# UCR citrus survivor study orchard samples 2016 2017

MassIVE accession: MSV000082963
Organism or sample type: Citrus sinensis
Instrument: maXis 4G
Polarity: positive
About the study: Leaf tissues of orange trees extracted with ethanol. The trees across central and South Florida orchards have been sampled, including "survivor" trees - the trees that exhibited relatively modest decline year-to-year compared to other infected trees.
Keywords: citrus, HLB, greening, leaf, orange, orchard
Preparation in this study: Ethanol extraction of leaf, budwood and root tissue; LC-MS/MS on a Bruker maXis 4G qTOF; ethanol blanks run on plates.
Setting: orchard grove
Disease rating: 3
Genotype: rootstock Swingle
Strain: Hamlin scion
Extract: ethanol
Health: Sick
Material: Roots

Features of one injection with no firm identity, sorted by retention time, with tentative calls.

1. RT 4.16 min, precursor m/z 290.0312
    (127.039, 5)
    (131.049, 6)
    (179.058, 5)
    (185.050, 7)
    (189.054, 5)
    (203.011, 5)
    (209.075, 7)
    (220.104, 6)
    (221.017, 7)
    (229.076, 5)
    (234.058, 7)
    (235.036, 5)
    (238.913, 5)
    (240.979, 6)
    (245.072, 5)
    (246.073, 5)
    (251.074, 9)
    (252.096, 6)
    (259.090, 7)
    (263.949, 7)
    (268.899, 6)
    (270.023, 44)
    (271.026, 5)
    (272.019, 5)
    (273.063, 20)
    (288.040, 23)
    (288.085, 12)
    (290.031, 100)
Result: Mass differences fit H2O to 272.019, HF to 270.023.

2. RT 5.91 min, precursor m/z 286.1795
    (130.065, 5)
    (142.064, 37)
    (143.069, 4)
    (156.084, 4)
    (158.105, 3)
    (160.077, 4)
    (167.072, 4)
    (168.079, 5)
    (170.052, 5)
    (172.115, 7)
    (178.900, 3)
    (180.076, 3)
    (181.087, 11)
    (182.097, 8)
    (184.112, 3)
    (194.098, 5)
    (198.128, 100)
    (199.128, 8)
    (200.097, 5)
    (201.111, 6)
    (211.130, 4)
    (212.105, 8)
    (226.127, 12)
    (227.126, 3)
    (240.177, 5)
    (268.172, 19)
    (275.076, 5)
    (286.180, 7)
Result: Candidate ion formulas, none certain: C18H24NO2+ 0.93. The first would be C18H23NO2 as [M+H]+. Assuming C18H24NO2+: fragments: 212.105 C14H14NO+, 198.128 C14H16N+, 182.097 C13H12N+, 142.064 C10H8N+, 130.065 C9H8N+.

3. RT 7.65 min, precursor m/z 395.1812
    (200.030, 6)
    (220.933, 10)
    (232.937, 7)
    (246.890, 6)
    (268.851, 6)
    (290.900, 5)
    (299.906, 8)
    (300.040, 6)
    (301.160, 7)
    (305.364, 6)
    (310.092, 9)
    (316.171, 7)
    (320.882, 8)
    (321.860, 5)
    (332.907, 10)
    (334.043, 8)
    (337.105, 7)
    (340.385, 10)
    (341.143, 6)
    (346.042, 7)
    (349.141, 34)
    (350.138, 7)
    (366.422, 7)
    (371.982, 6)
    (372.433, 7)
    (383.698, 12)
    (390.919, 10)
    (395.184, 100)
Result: The ion is C22H28NaO5+. Another ion of the same compound would help confirm this.

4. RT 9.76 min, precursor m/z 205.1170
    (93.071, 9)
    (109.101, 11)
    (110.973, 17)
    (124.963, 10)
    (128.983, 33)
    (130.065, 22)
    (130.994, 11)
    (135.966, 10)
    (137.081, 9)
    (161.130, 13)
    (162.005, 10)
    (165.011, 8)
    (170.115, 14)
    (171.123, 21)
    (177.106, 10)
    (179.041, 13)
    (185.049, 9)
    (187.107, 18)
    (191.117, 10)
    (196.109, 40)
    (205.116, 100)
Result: Mass differences fit H2O to 187.107.

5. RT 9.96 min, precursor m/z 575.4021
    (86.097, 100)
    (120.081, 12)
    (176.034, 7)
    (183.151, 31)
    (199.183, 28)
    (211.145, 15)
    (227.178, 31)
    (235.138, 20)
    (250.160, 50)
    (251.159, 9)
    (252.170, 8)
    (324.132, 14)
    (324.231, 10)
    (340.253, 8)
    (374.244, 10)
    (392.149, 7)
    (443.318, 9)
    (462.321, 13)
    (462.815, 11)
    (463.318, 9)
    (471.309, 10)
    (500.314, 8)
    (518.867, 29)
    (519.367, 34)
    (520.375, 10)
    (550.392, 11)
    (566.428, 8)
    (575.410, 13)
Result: By mass alone: 120.081 C8H10N+, 86.097 C5H12N+. Commonly read as 86.097 (leucine or isoleucine immonium), though other structures fit.

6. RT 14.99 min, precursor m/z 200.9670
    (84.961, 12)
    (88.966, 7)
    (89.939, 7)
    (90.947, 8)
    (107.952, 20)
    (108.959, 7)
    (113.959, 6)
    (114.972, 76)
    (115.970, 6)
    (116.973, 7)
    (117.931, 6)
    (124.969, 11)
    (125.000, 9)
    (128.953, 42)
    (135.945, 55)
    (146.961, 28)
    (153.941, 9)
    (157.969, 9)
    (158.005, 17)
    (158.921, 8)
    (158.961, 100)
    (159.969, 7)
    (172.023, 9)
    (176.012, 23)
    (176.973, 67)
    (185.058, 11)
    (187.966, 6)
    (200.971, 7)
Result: Reads as inorganic or metal-containing ion.
